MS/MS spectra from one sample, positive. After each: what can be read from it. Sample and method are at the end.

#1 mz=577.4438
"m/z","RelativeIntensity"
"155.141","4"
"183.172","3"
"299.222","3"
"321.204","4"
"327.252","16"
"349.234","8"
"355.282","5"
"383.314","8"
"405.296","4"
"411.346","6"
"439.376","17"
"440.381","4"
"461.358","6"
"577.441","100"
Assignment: Tentative composition C33H62NaO6+. tR 703 s.
Peak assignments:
155.141 C10H19O+
183.172 C12H23O+
299.222 C17H31O4+
327.252 C19H35O4+
349.234 C19H34NaO4+
355.282 C21H39O4+
383.314 C23H43O4+ (C10H19NaO2 lost)
405.296 C23H42NaO4+ (C10H20O2 lost)
411.346 C25H47O4+ (C8H15NaO2 lost)
439.376 C27H51O4+ (C6H11NaO2 lost)
461.358 C27H50NaO4+ (C6H12O2 lost)
577.441 C33H62NaO6+ precursor

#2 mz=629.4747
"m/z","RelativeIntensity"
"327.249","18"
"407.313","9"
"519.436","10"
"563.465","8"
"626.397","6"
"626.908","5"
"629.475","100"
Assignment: Tentative composition C37H66NaO6+. tR 714 s.
Peak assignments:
563.465 C35H63O5+ (C2H3NaO lost)
629.475 C37H66NaO6+ precursor

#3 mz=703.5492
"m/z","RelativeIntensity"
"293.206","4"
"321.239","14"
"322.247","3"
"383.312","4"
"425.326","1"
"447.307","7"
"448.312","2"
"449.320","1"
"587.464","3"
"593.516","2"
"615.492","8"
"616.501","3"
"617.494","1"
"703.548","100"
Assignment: Tentative composition C41H76NaO7+. tR 731 s.
Peak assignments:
293.206 C16H30NaO3+
425.326 C25H45O5+
447.307 C25H44NaO5+
449.320 C25H46NaO5+
587.464 C35H64NaO5+ (C6H12O2 lost)
703.548 C41H76NaO7+ precursor

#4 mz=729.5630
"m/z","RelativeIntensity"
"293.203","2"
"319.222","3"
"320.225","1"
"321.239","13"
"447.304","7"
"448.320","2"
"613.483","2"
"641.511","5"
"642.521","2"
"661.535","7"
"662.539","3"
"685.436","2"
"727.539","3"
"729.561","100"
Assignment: Tentative composition C43H78NaO7+. tR 731 s.
Peak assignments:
642.521 C41H70O5+•
729.561 C43H78NaO7+ precursor

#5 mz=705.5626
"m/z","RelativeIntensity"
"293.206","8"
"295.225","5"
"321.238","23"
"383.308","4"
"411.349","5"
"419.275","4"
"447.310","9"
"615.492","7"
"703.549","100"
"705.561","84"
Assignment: Tentative composition C41H78NaO7+. This scan alone may not settle the call. tR 737 s.

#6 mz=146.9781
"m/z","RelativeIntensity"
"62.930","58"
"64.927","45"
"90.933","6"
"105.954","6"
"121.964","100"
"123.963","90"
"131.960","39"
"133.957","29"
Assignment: Reads as inorganic or metal-containing ion. tR 742 s.

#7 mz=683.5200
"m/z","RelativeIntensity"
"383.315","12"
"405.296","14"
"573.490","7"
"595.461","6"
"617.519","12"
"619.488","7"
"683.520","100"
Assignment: Tentative composition C41H72NaO6+. tR 762 s.
Peak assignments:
383.315 C23H43O4+
683.520 C41H72NaO6+ precursor

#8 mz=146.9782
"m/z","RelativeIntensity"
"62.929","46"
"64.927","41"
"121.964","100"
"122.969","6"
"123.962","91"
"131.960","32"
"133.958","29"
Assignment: Reads as inorganic or metal-containing ion. tR 788 s.

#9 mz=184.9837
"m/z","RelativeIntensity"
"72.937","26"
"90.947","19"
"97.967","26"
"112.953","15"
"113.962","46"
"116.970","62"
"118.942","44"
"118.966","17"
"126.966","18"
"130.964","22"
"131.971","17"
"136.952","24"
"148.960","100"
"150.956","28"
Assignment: Reads as inorganic or metal-containing ion. tR 797 s.

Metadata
Source given for the study: food metagenome
Acquired on: maXis
Study design: A survey of commercially available and homemade beverages (beer, wine, spirits, coffee, tea, milk, juices, soda, kombucha) profiled by untargeted LC-MS/MS for a global foodomics reference. Samples are different beverage types without designed replicates or interventions.
Sample metadata: material: whole milk; extract: ethanol extraction; beverage category: milk_cow; method: C18 RP-UHPLC, positive mode, Bruker maXis Impact
Study: GFOP beverage
